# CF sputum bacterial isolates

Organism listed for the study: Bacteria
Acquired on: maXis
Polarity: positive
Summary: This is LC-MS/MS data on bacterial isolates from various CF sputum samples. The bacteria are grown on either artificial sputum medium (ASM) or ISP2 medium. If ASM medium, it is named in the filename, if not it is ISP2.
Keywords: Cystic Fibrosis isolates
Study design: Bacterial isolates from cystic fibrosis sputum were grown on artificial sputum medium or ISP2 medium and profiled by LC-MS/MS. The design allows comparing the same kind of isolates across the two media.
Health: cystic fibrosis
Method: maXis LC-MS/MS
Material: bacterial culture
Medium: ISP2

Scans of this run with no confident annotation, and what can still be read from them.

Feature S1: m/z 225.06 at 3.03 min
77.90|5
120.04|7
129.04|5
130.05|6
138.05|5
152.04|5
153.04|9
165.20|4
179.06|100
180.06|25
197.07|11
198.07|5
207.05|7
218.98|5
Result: [M+H]+ of C13H8N2O2, probably phenazine-1-carboxylic acid, O=C(O)c1cccc2nc3ccccc3nc12.

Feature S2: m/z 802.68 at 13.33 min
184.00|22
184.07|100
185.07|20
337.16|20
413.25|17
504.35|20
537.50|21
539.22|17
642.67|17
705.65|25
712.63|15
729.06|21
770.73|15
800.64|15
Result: Best ion formula, uncertain: C45H93N3O6P+.

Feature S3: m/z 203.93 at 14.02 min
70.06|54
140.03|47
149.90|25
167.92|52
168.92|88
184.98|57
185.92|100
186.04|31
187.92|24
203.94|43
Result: Reads as inorganic or metal-containing ion.
